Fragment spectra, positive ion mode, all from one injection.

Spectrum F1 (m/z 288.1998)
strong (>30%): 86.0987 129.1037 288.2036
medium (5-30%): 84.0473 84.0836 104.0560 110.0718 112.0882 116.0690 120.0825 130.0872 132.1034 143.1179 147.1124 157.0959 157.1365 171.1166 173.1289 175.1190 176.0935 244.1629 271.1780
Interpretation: Fragments with one fitting formula: 130.0872 C6H12NO2+. Formula: undetermined. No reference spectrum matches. Elutes at 2.9 min.

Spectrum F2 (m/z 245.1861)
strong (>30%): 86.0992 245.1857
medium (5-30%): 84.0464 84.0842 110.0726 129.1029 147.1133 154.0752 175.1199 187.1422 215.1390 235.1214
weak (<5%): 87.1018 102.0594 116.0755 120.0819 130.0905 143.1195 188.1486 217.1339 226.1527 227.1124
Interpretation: Ion formula C12H25N2O3+; adduct and structure open. A better scan would help confirm this. Elutes at 3.0 min.

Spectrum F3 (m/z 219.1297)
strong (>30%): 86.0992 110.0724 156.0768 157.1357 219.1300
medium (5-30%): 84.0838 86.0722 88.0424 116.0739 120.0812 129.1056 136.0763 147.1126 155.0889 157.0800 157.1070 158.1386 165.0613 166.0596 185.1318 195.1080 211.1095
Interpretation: Formula: undetermined. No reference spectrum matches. Elutes at 2.9 min.

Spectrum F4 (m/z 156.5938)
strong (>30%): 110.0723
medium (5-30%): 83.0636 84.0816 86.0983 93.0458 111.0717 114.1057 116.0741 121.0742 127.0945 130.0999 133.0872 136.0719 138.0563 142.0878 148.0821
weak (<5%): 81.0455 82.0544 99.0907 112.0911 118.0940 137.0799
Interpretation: Formula: undetermined. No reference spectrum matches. Elutes at 2.9 min.

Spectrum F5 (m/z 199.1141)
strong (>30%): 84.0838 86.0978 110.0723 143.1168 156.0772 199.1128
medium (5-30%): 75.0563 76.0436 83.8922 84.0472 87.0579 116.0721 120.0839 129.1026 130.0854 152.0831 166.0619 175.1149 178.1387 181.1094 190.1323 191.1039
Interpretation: Formula: undetermined. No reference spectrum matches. Elutes at 2.8 min.

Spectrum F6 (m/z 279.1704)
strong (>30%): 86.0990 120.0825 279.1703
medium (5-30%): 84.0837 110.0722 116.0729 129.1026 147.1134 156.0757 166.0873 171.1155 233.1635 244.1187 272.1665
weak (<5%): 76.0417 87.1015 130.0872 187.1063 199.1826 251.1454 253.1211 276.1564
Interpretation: Ion formula C15H23N2O3+; adduct and structure open. A better scan would help confirm this. Much of the strong signal is not assigned to this ion. Elutes at 3.0 min.

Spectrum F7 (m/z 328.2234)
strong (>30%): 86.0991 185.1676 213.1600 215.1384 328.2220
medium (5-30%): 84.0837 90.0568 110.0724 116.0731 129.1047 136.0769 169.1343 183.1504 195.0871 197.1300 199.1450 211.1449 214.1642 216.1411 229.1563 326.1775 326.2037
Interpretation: Fragments with one fitting formula: 169.1343 C9H17N2O+, 136.0769 C8H10NO+. Formula: undetermined. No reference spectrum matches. Elutes at 2.9 min.

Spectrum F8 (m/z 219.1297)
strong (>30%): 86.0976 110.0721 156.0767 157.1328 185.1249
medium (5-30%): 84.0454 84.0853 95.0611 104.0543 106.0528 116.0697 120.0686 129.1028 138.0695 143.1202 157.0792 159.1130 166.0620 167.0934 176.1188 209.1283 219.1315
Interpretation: Fragments with one fitting formula: 129.1028 C6H13N2O+, 86.0976 C5H12N+, 84.0454 C4H6NO+. Formula: undetermined. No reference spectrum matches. Elutes at 2.9 min.

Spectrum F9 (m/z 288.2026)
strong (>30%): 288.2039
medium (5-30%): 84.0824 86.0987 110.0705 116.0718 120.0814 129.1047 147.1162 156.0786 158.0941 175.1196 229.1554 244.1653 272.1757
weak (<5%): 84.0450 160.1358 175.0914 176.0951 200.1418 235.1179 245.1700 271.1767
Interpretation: Mass differences fit NH3 to 271.1767. Fragments with one fitting formula: 84.0450 C4H6NO+. Formula: undetermined. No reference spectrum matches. Elutes at 3.1 min.

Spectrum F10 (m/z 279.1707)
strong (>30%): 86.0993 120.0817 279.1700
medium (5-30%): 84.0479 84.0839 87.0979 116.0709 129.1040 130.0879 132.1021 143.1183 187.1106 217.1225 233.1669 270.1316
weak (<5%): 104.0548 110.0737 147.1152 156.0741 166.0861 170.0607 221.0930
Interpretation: Ion formula probably C15H23N2O3+. A better scan would help confirm this. Elutes at 3.1 min.

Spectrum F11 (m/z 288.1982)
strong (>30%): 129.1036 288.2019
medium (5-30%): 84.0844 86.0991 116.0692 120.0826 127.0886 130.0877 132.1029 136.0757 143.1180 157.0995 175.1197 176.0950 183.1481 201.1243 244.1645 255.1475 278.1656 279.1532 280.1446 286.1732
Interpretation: Fragments with one fitting formula: 132.1029 C6H14NO2+. Formula: undetermined. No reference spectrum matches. Elutes at 2.9 min.

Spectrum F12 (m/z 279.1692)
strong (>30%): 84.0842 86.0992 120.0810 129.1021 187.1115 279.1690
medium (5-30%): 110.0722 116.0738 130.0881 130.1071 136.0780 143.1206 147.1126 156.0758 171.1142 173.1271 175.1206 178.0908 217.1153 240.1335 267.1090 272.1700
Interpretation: Fragments with one fitting formula: 147.1126 C6H15N2O2+, 120.0810 C8H10N+. Formula: undetermined. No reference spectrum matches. Elutes at 2.8 min.

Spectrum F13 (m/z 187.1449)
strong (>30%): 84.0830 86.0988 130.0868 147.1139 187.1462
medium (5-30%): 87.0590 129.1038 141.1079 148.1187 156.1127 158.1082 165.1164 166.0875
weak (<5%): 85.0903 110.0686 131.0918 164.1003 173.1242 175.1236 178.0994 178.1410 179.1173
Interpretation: Ion formula C9H19N2O2+; adduct and structure open. May be an in-source fragment. Elutes at 2.9 min.

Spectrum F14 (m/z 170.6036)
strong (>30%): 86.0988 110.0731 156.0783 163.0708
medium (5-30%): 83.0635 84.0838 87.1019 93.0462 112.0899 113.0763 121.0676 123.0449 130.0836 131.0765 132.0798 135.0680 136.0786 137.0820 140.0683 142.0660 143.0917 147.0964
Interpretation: Formula: undetermined. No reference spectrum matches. Elutes at 2.8 min.

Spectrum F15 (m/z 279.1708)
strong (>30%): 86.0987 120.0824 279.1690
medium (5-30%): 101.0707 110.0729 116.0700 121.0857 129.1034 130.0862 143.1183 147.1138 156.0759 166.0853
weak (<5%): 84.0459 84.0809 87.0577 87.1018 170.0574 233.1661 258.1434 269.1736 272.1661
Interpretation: Fragments with one fitting formula: 129.1034 C6H13N2O+, 101.0707 C4H9N2O+. Formula: undetermined. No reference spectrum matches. Elutes at 3.0 min.

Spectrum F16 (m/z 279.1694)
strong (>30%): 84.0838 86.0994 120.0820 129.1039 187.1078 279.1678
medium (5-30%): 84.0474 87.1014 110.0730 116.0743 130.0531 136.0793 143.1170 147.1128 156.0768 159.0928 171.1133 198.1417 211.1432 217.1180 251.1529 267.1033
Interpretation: Fragments with one fitting formula: 147.1128 C6H15N2O2+. Formula: undetermined. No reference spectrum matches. Elutes at 2.8 min.

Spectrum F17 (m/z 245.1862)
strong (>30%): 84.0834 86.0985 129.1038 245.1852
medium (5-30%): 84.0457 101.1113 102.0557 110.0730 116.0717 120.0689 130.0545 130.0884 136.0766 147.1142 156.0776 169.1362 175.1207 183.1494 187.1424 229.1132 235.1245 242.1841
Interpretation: Fragments with one fitting formula: 116.0717 C5H10NO2+, 102.0557 C4H8NO2+. Formula: undetermined. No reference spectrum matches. Elutes at 3.1 min.

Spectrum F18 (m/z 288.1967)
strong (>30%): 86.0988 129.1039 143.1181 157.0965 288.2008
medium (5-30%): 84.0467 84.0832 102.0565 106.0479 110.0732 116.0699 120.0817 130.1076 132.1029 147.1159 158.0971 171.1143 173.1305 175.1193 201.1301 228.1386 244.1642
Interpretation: Fragments with one fitting formula: 132.1029 C6H14NO2+, 120.0817 C8H10N+. Formula: undetermined. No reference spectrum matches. Elutes at 2.9 min.

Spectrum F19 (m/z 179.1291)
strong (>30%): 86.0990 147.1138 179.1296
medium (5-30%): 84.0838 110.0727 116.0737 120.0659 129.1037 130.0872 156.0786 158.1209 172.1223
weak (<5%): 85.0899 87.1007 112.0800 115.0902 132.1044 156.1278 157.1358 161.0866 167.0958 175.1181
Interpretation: Formula: undetermined. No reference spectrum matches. Elutes at 2.8 min.

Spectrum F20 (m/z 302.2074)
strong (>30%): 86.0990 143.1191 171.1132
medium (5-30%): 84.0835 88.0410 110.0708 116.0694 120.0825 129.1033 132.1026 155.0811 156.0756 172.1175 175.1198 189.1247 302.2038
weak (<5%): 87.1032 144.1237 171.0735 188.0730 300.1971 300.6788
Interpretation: C14H28N3O4+; most likely C14H27N3O4 as [M+H]+. No structure assigned. A better scan would help confirm this. Elutes at 3.1 min.
Ranked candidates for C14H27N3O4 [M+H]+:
Gly-Leu-Ile, CCC(C)C(NC(=O)C(CC(C)C)NC(=O)CN)C(=O)O 11%
Gly-Ile-Ile, CCC(C)C(NC(=O)C(NC(=O)CN)C(C)CC)C(=O)O 7%
Gly-Ile-Leu, CCC(C)C(NC(=O)CN)C(=O)NC(CC(C)C)C(=O)O 7%
Ala-Val-Leu, CC(C)CC(NC(=O)C(NC(=O)C(C)N)C(C)C)C(=O)O 4%
other 71%
Assigned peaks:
110.0708 C5H8N3+
129.1033 C6H13N2O+
132.1026 C6H14NO2+
143.1191 C7H15N2O+
171.1132 C8H15N2O2+
189.1247 C8H17N2O3+

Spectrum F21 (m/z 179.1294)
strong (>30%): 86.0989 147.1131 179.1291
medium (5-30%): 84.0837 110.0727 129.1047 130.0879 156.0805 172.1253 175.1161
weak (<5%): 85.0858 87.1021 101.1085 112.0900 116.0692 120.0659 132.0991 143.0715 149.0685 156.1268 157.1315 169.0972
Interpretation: Formula: undetermined. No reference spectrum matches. Elutes at 2.8 min.

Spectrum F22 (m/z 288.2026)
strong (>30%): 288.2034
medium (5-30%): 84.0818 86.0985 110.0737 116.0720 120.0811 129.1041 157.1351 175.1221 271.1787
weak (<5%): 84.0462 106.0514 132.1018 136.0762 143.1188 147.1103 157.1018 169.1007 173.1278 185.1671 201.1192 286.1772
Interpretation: Fragments with one fitting formula: 143.1188 C7H15N2O+, 84.0818 C5H10N+. Formula: undetermined. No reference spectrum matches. Elutes at 3.1 min.

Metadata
Organism: Mus musculus
Acquired on: maXis
Genotype: Cd8a knockout
Antibiotics: none
Time: 11 months
Method: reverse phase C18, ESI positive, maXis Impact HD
Treatment: high-fat diet
Material: feces
Extract: ethanol-water (9:1)
Strain: C57Bl/6
Health: SI, NASH, obese, CD8KO
Study: Steatohepatitis progresses to cancer via immunosuppression of HCC directed CD8+ T cells
Keywords: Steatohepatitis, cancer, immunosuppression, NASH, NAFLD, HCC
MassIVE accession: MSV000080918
